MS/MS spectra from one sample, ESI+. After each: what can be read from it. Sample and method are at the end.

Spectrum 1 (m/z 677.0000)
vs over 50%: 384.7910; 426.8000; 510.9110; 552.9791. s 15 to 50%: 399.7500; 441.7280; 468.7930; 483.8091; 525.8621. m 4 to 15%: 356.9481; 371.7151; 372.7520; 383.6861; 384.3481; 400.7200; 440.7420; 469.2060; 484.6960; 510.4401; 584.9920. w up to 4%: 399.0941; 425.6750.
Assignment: Likely inorganic or metal-containing ion. RT 1162 s.

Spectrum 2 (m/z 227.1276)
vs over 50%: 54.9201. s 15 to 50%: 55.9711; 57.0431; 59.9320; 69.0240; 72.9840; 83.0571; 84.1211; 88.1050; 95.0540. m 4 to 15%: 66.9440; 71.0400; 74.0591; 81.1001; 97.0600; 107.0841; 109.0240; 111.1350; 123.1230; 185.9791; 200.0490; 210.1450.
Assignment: The ion is C12H19O4+. This scan alone may not settle the call. Some main peaks are unassigned, so the spectrum may be mixed. RT 1162 s.

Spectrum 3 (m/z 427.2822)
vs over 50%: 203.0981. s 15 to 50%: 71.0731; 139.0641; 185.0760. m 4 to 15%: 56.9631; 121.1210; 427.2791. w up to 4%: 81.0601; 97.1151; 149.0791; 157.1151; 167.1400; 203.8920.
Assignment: The ion is C25H40NaO4+. This ion alone may not settle the call. Some main peaks are unassigned, so the spectrum may be mixed. RT 1163 s.

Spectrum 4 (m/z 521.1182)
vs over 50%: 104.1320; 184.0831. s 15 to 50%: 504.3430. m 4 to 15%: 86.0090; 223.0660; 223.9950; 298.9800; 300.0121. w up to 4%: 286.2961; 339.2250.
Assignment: Likely siloxane background ion. This scan alone may not settle the call. RT 1163 s.

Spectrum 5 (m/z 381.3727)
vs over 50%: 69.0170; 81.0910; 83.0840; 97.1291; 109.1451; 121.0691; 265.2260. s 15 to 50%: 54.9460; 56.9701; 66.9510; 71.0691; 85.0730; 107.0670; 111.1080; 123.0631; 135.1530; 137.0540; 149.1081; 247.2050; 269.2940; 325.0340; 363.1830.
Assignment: The ion is C25H49O2+. This scan alone may not settle the call. Some main peaks are unassigned, so the spectrum may be mixed. RT 1163 s.

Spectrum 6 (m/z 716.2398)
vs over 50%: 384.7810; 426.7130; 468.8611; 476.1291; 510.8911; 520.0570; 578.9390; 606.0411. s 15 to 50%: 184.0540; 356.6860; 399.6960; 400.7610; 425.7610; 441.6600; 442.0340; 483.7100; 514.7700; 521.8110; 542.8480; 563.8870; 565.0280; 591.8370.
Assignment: Ion formula probably C31H42NO18+. Some main peaks are unassigned, so the spectrum may be mixed. RT 1163 s.

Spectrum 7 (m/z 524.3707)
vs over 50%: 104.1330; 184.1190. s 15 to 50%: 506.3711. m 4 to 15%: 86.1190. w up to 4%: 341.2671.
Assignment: The ion is C26H55NO7P+. This scan alone may not settle the call. Some main peaks are unassigned, so the spectrum may be mixed. RT 1163 s.

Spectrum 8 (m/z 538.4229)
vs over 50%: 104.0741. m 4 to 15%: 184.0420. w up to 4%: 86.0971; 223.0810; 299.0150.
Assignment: Ion formula probably C28H61NO6P+. RT 1163 s.
Possible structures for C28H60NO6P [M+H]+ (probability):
- [bis(2-hydroxyethyl)amino] 2-butyloctyl dodecyl phosphate, CCCCCCCCCCCCOP(=O)(OCC(CCCC)CCCCCC)ON(CCO)CCO (10%)
- not listed (90%)

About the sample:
Source: Homo sapiens
Acquired on: Orbitrap Eclipse
Preparation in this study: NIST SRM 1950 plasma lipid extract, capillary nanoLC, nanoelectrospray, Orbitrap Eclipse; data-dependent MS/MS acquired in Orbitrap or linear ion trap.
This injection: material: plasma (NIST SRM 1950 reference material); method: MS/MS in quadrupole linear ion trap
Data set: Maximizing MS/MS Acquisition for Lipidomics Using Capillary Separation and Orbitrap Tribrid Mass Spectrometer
Keywords: lipidomics, nanoLC, tribrid instrument
MassIVE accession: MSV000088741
